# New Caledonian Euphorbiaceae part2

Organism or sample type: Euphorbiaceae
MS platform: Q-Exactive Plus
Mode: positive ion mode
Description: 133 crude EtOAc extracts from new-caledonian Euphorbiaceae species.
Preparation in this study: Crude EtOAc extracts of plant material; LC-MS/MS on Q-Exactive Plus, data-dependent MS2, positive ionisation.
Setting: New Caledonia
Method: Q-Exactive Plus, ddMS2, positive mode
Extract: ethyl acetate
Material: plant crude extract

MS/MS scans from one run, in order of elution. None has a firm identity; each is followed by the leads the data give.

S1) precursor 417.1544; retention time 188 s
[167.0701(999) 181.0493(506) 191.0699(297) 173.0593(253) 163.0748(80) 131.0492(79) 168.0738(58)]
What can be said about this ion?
Fragments with one fitting formula: 131.0492 C9H7O+.

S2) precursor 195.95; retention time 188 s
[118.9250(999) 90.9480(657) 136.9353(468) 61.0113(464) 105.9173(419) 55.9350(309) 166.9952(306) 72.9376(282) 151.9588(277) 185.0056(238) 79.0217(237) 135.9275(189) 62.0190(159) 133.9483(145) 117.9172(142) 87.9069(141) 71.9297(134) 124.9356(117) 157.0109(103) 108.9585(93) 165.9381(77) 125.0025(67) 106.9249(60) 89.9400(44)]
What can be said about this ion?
Likely inorganic or metal-containing ion. (p = 0.80)

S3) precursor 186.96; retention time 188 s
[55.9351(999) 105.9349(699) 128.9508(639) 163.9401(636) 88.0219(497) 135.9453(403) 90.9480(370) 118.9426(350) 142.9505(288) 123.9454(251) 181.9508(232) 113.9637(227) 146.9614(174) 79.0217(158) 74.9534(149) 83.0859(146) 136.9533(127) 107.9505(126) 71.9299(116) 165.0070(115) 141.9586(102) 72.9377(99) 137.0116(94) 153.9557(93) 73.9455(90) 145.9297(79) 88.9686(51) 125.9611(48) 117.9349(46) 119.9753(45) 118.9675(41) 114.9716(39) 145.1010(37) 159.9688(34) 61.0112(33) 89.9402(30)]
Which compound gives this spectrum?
Likely inorganic or metal-containing ion. (p = 0.80)

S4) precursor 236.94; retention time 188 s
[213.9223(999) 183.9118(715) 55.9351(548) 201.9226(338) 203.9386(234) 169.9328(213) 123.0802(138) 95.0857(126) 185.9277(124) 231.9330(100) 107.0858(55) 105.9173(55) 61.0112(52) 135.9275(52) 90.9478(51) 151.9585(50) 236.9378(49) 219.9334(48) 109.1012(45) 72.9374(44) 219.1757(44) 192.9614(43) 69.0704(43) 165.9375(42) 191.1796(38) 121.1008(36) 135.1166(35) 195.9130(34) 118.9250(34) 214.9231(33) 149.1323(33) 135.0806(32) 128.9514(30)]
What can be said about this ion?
Likely inorganic or metal-containing ion. (p = 0.80)

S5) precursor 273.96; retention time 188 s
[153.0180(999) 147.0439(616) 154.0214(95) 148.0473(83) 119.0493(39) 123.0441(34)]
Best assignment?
Likely inorganic or metal-containing ion. This scan alone may not settle the call. (p = 0.78)

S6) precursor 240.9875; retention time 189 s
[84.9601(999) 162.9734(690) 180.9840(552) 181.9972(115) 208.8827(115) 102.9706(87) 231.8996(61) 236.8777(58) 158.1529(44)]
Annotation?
Likely inorganic or metal-containing ion. (p = 0.80)

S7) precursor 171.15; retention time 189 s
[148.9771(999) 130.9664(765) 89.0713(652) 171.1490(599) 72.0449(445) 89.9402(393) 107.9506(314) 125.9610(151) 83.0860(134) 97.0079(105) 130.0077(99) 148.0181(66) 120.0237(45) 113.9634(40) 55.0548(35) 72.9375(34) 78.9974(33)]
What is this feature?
Fragments with one fitting formula: 89.0713 C3H9N2O+, 83.0860 C6H11+, 72.0449 C3H6NO+.

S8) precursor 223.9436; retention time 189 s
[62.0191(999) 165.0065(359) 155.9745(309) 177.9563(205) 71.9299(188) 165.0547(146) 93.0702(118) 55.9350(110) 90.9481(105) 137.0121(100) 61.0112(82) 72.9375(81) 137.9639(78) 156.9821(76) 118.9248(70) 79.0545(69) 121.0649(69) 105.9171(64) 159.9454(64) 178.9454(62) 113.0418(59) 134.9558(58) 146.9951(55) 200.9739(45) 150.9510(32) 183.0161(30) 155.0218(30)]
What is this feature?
Likely inorganic or metal-containing ion. This scan alone may not settle the call. (p = 0.78)

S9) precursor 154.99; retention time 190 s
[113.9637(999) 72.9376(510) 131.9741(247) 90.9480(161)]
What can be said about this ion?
Likely inorganic or metal-containing ion. (p = 0.80)

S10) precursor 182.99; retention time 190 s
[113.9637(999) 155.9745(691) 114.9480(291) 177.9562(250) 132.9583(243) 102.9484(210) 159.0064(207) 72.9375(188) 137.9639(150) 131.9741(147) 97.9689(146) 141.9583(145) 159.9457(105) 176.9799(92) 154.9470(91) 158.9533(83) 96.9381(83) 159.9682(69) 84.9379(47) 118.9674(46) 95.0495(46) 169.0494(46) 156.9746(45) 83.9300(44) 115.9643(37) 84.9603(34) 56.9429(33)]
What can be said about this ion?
Likely inorganic or metal-containing ion. (p = 0.80)

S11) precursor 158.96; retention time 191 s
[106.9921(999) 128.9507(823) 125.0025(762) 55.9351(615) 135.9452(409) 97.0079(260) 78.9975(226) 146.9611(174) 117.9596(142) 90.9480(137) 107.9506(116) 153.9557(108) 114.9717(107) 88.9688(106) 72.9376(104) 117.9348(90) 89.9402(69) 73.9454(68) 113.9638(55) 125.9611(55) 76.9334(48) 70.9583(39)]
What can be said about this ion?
Likely inorganic or metal-containing ion. (p = 0.80)

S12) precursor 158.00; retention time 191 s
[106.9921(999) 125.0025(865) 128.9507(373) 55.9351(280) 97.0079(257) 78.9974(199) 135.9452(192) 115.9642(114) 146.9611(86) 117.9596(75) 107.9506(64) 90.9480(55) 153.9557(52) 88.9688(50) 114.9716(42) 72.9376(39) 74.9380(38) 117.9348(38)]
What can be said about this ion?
Likely inorganic or metal-containing ion. (p = 0.80)

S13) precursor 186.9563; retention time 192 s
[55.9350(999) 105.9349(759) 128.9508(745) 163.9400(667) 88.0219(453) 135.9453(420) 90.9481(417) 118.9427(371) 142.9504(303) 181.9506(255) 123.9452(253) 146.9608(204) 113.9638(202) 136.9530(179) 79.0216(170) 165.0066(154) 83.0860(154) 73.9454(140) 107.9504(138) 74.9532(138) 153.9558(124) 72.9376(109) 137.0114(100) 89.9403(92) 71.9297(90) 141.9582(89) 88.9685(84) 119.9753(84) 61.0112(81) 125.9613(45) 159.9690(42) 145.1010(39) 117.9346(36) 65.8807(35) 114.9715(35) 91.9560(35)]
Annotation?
Likely inorganic or metal-containing ion. (p = 0.80)

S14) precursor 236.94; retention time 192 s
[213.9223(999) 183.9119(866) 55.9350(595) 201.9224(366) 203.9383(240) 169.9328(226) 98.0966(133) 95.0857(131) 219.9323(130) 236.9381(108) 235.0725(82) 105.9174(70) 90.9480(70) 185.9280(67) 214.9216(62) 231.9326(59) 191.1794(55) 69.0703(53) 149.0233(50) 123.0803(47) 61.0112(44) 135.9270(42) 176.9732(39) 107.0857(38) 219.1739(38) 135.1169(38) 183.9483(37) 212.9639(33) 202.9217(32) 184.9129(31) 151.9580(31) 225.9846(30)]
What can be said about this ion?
Likely inorganic or metal-containing ion. (p = 0.80)

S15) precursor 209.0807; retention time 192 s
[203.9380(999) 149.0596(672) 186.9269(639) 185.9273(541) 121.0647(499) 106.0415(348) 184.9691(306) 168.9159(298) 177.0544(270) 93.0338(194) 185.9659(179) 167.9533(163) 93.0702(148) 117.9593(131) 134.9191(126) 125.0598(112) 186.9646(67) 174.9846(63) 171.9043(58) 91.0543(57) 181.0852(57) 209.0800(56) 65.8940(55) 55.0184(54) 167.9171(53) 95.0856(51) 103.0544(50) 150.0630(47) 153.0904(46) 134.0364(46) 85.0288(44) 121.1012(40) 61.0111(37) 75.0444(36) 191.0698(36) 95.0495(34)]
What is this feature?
Fragments with one fitting formula: 125.0598 C7H9O2+, 121.0647 C8H9O+, 103.0544 C8H7+, 95.0856 C7H11+, 93.0702 C7H9+, 93.0338 C6H5O+, 91.0543 C7H7+, 55.0184 C3H3O+.

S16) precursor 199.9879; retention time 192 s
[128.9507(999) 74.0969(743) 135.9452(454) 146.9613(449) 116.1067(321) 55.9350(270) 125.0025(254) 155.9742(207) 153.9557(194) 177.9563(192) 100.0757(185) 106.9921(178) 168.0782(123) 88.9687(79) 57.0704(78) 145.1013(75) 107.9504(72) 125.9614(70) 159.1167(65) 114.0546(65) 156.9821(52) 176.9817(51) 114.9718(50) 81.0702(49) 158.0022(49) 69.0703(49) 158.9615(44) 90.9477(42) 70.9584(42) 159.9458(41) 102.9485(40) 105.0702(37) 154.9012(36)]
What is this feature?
Likely iron adduct ion: FeC5H8N2O3+. (p = 0.96)
